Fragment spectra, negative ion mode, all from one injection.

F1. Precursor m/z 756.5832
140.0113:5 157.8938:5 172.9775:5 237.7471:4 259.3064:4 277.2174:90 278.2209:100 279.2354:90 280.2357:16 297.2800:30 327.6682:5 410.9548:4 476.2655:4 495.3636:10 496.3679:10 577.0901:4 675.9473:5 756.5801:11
Ion formula probably C43H81NO7P-. The selected precursor is its M+2 isotope peak. Elutes at 12.3 min. Energy setting: 30.

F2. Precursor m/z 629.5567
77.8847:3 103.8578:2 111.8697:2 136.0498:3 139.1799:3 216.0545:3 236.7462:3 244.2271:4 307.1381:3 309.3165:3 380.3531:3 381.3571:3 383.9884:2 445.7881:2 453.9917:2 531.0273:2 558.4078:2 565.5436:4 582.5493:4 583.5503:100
The ion is C37H74NO6-. The selected precursor is its M+1 isotope peak. Elutes at 12.3 min. Energy setting: 30.

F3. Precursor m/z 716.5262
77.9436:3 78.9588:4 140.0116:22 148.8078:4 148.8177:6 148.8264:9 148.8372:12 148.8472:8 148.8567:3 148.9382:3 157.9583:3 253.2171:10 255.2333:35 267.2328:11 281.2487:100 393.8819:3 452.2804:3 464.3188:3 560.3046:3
A weak lead: PE 34:1, C39H76NO8P, [M-H]-. (p = 0.52) The spectrum may be mixed. Elutes at 12.3 min. Energy setting: 30.
Annotated peaks: m/z 140.0116 C2H7NO4P-; m/z 253.2171 C16H29O2-; m/z 255.2333 C16H31O2-; m/z 267.2328 C17H31O2-; m/z 281.2487 C18H33O2-

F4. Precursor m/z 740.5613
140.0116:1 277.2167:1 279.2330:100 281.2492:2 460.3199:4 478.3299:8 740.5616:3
Ion formula probably C42H79NO7P-. Elutes at 12.3 min. Energy setting: 30.
Annotated peaks: m/z 279.2330 C18H31O2-; m/z 478.3299 C24H49NO6P-; m/z 740.5616 C42H79NO7P- (precursor)

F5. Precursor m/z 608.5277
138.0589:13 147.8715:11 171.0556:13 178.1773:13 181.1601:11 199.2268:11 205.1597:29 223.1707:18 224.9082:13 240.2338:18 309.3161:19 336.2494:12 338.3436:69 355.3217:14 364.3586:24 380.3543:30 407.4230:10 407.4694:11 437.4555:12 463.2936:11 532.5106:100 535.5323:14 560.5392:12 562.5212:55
Ion formula probably C37H70NO5-. This scan alone may not settle the call. (p = 0.79). Elutes at 12.3 min. Energy setting: 30.
Annotated peaks: m/z 181.1601 C12H21O-; m/z 205.1597 C14H21O-; m/z 223.1707 C14H23O2-; m/z 240.2338 C15H30NO-; m/z 309.3161 C21H41O-; m/z 338.3436 C22H44NO-; m/z 355.3217 C22H43O3-; m/z 364.3586 C24H46NO-; m/z 380.3543 C24H46NO2-; m/z 532.5106 C35H66NO2- loss of C2H4O3; m/z 562.5212 C36H68NO3- loss of CH2O2

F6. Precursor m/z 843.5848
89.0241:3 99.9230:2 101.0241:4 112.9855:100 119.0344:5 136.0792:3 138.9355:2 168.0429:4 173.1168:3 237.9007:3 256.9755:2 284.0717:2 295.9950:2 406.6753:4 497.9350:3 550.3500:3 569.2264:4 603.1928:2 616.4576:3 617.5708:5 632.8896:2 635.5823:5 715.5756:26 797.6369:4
Ion formula probably C43H85N2NaO10P-. Another ion of the same compound would help confirm this. (p = 0.81). Elutes at 12.3 min. Energy setting: 30.
Annotated peaks: m/z 112.9855 C2H2NaO4-; m/z 119.0344 C4H7O4-; m/z 617.5708 C37H77O6-

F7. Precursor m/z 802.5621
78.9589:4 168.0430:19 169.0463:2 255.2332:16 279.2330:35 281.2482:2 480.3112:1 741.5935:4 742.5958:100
Ion formula probably C43H81NO10P-. Much of the strong signal is not assigned to this ion. The spectrum may be mixed. Elutes at 12.3 min. Energy setting: 30.

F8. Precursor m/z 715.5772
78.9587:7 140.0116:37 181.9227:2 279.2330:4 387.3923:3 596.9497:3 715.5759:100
C40H80N2O6P-; most likely C40H81N2O6P as [M-H]-. No structure assigned. (p = 0.81). Elutes at 12.3 min. Energy setting: 30.
Annotated peaks: m/z 78.9587 O3P-; m/z 140.0116 C2H7NO4P-; m/z 279.2330 C18H31O2-; m/z 715.5759 C40H80N2O6P- (precursor)

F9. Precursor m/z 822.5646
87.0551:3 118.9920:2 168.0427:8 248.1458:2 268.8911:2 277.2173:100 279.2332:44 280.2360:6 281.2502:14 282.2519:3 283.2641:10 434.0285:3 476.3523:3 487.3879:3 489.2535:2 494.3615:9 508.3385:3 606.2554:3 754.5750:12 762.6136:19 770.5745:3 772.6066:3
Likely the lipid PE O-38:3 (C43H82NO7P, [M-H+HCOONa]-). Another ion of the same compound would help confirm this. (p = 0.88). Elutes at 12.3 min. Energy setting: 30.
Annotated peaks: m/z 277.2173 C18H29O2-; m/z 279.2332 C18H31O2-; m/z 281.2502 C18H33O2-; m/z 283.2641 C18H35O2-

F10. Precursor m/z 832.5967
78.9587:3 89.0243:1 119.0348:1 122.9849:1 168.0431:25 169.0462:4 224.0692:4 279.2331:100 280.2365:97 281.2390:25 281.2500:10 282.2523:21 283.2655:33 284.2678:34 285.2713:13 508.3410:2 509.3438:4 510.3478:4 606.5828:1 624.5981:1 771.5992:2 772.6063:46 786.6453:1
Ion formula probably C45H85NO10P-. The selected precursor is its M+2 isotope peak. Elutes at 12.4 min. Energy setting: 30.

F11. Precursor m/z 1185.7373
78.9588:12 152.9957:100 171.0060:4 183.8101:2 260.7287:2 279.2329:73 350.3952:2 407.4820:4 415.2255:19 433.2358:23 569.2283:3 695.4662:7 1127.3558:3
C63H111O16P2-; most likely C63H112O16P2 as [M-H]-. No structure assigned. Class: Glycerophospholipids. (p = 0.74). Elutes at 12.4 min. Energy setting: 30.
Chance of each structure for C63H112O16P2 [M-H]-: 0.43 CCCCCC=CCC=CCCCCCCCC(=O)OCC(O)COP(=O)(O)OCC(O)COP(=O)(O)OCC(COC(=O)CCCCCCCC=CCC=CCCCCC)OC(=O)CCCCCCCC=CCC=CCCCCC; 0.15 1,2,2'-trilinoleoyl-,1'-monolysocardiolipin, CCCCCC=CCC=CCCCCCCCC(=O)OCC(COP(=O)(O)OCC(O)COP(=O)(O)OCC(CO)OC(=O)CCCCCCCC=CCC=CCCCCC)OC(=O)CCCCCCCC=CCC=CCCCCC; 0.42 not listed
Annotated peaks: m/z 78.9588 O3P-; m/z 152.9957 C3H6O5P-; m/z 279.2329 C18H31O2-; m/z 415.2255 C21H36O6P-; m/z 433.2358 C21H38O7P-

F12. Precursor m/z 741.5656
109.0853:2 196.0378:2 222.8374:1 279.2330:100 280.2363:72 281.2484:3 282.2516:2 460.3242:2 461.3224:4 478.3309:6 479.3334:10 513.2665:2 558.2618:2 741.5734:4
Ion formula probably C42H79NO7P-. Elutes at 12.4 min. Energy setting: 30.

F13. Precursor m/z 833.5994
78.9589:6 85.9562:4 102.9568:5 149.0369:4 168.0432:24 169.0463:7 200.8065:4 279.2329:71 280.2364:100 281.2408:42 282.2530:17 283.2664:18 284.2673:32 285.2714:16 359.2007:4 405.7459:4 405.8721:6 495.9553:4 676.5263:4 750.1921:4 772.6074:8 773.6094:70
Ion formula probably C44H86N2O10P-. Another ion of the same compound would help confirm this. Elutes at 12.4 min. Energy setting: 30.

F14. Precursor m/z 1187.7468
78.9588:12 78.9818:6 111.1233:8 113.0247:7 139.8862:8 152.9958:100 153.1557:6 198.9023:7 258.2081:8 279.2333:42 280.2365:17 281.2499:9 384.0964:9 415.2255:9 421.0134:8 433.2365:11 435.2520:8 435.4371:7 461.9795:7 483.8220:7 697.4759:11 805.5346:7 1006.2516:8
Ion formula probably C63H111O16P2-. The selected precursor is its M+2 isotope peak. (p = 0.70). Elutes at 12.4 min. Energy setting: 30.

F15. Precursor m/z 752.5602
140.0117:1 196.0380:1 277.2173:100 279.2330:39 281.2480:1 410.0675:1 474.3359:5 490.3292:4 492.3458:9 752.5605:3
A weak lead: PE O-38:4, C43H80NO7P, [M-H]-. (p = 0.61). Elutes at 12.4 min. Energy setting: 30.
Annotated peaks: m/z 277.2173 C18H29O2-; m/z 279.2330 C18H31O2-; m/z 474.3359 C25H49NO5P-; m/z 492.3458 C25H51NO6P-; m/z 752.5605 C43H79NO7P- (precursor)

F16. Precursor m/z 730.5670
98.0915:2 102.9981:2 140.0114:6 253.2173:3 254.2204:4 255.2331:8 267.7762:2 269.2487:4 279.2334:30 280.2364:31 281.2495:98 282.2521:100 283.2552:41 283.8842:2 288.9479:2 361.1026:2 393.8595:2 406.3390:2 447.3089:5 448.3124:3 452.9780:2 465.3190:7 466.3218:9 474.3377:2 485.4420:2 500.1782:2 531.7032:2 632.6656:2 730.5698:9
The ion is C41H79NO7P-. Class: Glycerophospholipids. The selected precursor is its M+2 isotope peak. (p = 0.91). Elutes at 12.4 min. Energy setting: 30.

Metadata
Organism or sample type: Helicoverpa armigera
Acquired on: Thermo Fusion Tribrid Orbitrap
Preparation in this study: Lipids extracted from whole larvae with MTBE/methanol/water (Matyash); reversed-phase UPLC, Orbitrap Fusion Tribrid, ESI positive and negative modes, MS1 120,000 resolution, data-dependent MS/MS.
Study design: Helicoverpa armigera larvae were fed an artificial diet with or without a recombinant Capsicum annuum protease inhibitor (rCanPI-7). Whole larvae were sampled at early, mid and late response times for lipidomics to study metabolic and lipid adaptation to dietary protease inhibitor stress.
Sample metadata: medium: artificial diet; treatment: artificial diet (control); method: negative mode; time: mid response (12-24 h); material: whole larvae
Project: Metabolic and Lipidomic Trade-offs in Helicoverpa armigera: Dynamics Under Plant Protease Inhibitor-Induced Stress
